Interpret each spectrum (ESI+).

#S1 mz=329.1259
strong (>30%): 165.069 [C13H9+]
medium (5-30%): 82.030 [C4H4NO+] 93.044 [C5H5N2+] 138.032 138.057 150.044 166.072 191.919 213.047 252.233
ID: Best ion formula, uncertain: C16H17N4O4+. Retention time: 57 s.

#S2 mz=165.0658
strong (>30%): 138.055 [C7H8NO2+ (HCN lost)] 165.066 [precursor]
medium (5-30%): 82.030 [C4H4NO+ (C4H5NO lost)] 84.044 [C4H6NO+ (C4H3NO lost)] 93.042 97.027 [C5H5O2+ (C3H4N2 lost)] 105.043 108.043 [C6H6NO+ (C2H3NO lost)] 122.045 150.045
ID: Likely formula C8H8N2O2 ([M+H]+, ion C8H9N2O2+). Retention time: 94 s.
Structure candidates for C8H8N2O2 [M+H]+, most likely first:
- 25% ricinine, COc1ccn(C)c(=O)c1C#N
- 75% not listed

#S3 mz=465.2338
strong (>30%): 109.102 [C8H13+] 153.128 [C10H17O+] 171.139 [C10H19O2+]
medium (5-30%): 85.028 [C4H5O2+] 97.031 107.087 [C8H11+] 115.039 [C5H7O3+] 133.045 135.118 [C10H15+] 172.142
ID: Best ion formula, uncertain: C21H37O11+. Retention time: 129 s.

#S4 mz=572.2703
strong (>30%): 85.027 [C4H5O2+] 229.123 [C15H17O2+] 247.134 [C15H19O3+] 409.186 [C21H29O8+]
medium (5-30%): 71.049 [C4H7O+] 129.053 [C6H9O3+] 155.086 [C12H11+] 183.117 [C14H15+] 230.130 410.190
ID: Best ion formula, uncertain: C27H42NO12+. Retention time: 140 s.

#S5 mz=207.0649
strong (>30%): 151.075 [C9H11O2+ (C2O2 lost)] 191.035 [C10H7O4+ (CH4 lost)] 207.064 [precursor]
medium (5-30%): 107.049 [C7H7O+] 118.041 135.044 [C8H7O2+ (C3H4O2 lost)] 146.035 163.038 [C9H7O3+ (C2H4O lost)] 179.068 192.038
ID: Tentatively Scoparone, COc1cc2ccc(=O)oc2cc1OC (C11H10O4, [M+H]+). Retention time: 144 s.
Structure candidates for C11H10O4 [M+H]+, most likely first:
- 51% Scoparone, COc1cc2ccc(=O)oc2cc1OC
- 49% not listed

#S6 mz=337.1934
strong (>30%): 154.064 [C11H8N+] 156.079 [C11H10N+] 166.063 [C12H8N+] 167.072 168.080 [C12H10N+] 181.089 183.066 194.055 215.091 228.102 [C14H14NO2+]
ID: Best ion formula, uncertain: C21H25N2O2+. Retention time: 162 s.

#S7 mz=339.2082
strong (>30%): 124.113 [C8H14N+] 156.081 [C11H10N+] 168.081 [C12H10N+] 228.104 [C14H14NO2+] 339.206 [precursor]
medium (5-30%): 154.066 [C11H8N+] 169.085 183.068 198.093 [C13H12NO+] 215.095
ID: Likely formula C21H26N2O2 ([M+H]+, ion C21H27N2O2+). Retention time: 166 s.
Structure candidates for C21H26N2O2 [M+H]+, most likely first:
- 30% vincadifformine, CCC12CCCN3CCC4(C(=Nc5ccccc54)C(C(=O)OC)C1)C32
- 11% C=C(C(=O)OC)c1[nH]c2ccccc2c1CCN1C=C(CC)CCC1
- 5% CCC12CCCN3CCC4(c5ccccc5N5C4C5(C(=O)OC)C1)C32
- 4% Coronaridine, CCC1CC2CN3CCc4c([nH]c5ccccc45)C(C(=O)OC)(C2)C13
- 4% CCC12CC(C(=O)OC)=C3Nc4ccccc4C34CCN(CC1C)C42
- 46% not listed

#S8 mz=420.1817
strong (>30%): 177.020 195.031 [C9H7O5+] 281.083 [C17H13O4+] 375.125 [C23H19O5+ (C2H7N lost)]
medium (5-30%): 107.049 [C7H7O+] 109.029 [C6H5O2+] 269.082 [C16H13O4+] 271.060 [C15H11O5+] 282.087 376.126
ID: Best ion formula, uncertain: C25H26NO5+. Retention time: 179 s.

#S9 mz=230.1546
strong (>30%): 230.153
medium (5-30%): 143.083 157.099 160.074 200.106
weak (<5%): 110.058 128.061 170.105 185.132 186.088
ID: Best ion formula, uncertain: C15H20NO+. Retention time: 203 s.

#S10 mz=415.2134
strong (>30%): 119.086 [C9H11+]
medium (5-30%): 79.053 [C6H7+] 91.053 [C7H7+] 107.083 119.063 120.062 135.083 292.100 337.244 338.233
ID: Best ion formula, uncertain: C24H31O6+. A better scan would help confirm this. Retention time: 208 s.

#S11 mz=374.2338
strong (>30%): 144.103 [C7H14NO2+] 189.093 [C12H13O2+] 231.140 [C15H19O2+]
medium (5-30%): 95.087 [C7H11+] 131.085 [C10H11+] 135.046 [C8H7O2+] 161.059 [C10H9O2+] 163.077 [C10H11O2+] 175.077 [C11H11O2+] 203.139
ID: Best ion formula, uncertain: C22H32NO4+. Retention time: 210 s.

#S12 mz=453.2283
strong (>30%): 179.035 [C9H7O4+]
medium (5-30%): 180.040 329.103 [C18H17O6+] 453.227 [precursor]
weak (<5%): 95.051 151.037 177.054 179.003 197.042 303.162 [C18H23O4+]
ID: Likely formula C27H32O6 ([M+H]+, ion C27H33O6+). Likely class: Flavonoids. Retention time: 210 s.
Structure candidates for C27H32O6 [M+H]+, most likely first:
- 10% 2'-methoxykurarinone, C=C(C)C(CC=C(C)C)Cc1c(O)cc(OC)c2c1OC(c1ccc(O)cc1OC)CC2=O
- 90% not listed

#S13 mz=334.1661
strong (>30%): 152.061 153.067
medium (5-30%): 115.057 128.061 129.066 141.068 [C11H9+] 154.077 155.058 169.064 [C12H9O+] 179.059
ID: Likely formula C18H23NO5 ([M+H]+, ion C18H24NO5+). A better scan would help confirm this. Retention time: 213 s.

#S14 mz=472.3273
strong (>30%): 103.038 [C4H7O3+] 121.065 [C8H9O+] 135.080 [C9H11O+] 179.104 197.118 [C11H17O3+] 221.122 283.153 [C15H23O5+] 329.160 [C16H25O7+]
medium (5-30%): 165.088 209.120
ID: Best ion formula, uncertain: C25H46NO7+. Retention time: 249 s.

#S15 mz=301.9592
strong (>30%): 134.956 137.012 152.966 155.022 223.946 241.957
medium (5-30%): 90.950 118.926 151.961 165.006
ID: Likely inorganic or metal-containing ion. A better scan would help confirm this. Retention time: 481 s.

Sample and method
Acquired on: Maxis II HD Bruker q-TOF
Study design: A spectral library of natural product standards from the NIH NGC collection, analysed by untargeted LC-MS/MS in positive ionization mode. Each run is a pooled well of pure compounds from a 96-well plate, so there are no experimental groups to compare.
Material: 4-hydroxybenzaldehyde
Run type: standard
Title: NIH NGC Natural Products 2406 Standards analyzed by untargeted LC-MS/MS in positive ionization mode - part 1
